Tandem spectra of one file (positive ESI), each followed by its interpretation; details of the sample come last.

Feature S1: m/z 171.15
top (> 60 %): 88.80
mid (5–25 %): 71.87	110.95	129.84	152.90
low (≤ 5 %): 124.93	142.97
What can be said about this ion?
Tentative composition C9H19N2O+. The call may need more than this one scan. Retention time: 45.1 min. CE 35.

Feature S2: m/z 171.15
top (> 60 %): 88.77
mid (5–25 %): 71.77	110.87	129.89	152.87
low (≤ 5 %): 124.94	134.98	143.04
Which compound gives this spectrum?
Tentative composition C9H19N2O+. The call may need more than this one scan. Retention time: 45.2 min. CE 35.

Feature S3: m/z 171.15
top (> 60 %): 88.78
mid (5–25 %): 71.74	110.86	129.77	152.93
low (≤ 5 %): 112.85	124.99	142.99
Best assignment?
Tentative composition C9H19N2O+. The call may need more than this one scan. Retention time: 45.2 min. CE 35.

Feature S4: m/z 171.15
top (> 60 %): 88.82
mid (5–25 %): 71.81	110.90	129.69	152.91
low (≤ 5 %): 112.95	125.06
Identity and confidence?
Tentative composition C9H19N2O+. The call may need more than this one scan. Retention time: 45.2 min. CE 35.

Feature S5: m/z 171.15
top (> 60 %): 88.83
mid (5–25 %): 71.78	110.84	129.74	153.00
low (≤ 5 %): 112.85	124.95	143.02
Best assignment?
Tentative composition C9H19N2O+. The call may need more than this one scan. Retention time: 45.2 min. CE 35.

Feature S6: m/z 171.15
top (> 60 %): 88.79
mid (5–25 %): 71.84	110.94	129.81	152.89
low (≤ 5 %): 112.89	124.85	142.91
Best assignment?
Tentative composition C9H19N2O+. The call may need more than this one scan. Retention time: 45.3 min. CE 35.

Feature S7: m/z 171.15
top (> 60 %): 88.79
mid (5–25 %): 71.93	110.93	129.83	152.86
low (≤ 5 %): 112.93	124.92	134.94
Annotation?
Tentative composition C9H19N2O+. The call may need more than this one scan. Retention time: 45.3 min. CE 35.

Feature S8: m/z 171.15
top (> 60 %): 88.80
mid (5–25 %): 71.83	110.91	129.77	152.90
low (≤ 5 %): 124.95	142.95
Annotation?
Tentative composition C9H19N2O+. The call may need more than this one scan. Retention time: 45.4 min. CE 35.

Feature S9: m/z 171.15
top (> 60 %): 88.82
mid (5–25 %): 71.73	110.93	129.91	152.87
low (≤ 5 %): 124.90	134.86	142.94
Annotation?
Tentative composition C9H19N2O+. The call may need more than this one scan. Retention time: 45.4 min. CE 35.

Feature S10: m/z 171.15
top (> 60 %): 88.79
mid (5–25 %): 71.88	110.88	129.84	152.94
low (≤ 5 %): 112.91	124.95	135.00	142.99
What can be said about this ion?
Tentative composition C9H19N2O+. The call may need more than this one scan. Retention time: 45.4 min. CE 35.

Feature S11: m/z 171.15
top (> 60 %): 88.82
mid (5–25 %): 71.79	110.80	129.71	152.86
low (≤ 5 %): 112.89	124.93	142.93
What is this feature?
Tentative composition C9H19N2O+. The call may need more than this one scan. Retention time: 45.5 min. CE 35.

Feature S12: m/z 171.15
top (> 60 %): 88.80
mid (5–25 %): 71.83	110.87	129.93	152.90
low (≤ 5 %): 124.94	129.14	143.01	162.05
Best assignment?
Tentative composition C9H19N2O+. The call may need more than this one scan. Retention time: 45.5 min. CE 35.

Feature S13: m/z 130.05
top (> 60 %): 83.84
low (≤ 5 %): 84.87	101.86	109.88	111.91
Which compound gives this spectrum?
Tentative composition C5H8NO3+. The call may need more than this one scan. Retention time: 45.5 min. CE 35.

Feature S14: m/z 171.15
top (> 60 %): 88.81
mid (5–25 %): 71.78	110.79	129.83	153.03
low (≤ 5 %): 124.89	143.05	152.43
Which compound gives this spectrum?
Tentative composition C9H19N2O+. The call may need more than this one scan. Retention time: 45.5 min. CE 35.

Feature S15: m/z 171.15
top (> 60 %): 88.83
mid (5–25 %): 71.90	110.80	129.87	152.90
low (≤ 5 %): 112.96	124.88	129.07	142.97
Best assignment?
Tentative composition C9H19N2O+. The call may need more than this one scan. Retention time: 45.6 min. CE 35.

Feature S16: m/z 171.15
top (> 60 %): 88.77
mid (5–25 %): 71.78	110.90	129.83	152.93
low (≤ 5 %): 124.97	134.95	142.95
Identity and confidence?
Tentative composition C9H19N2O+. The call may need more than this one scan. Retention time: 45.6 min. CE 35.

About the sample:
Source given for the study: Solanum lycopersicum
Mass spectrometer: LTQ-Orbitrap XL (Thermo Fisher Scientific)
This injection: isolate: KTP001; organism: Solanum lycopersicum; dev stage: stage 1 fruit; tissue: fruit
Data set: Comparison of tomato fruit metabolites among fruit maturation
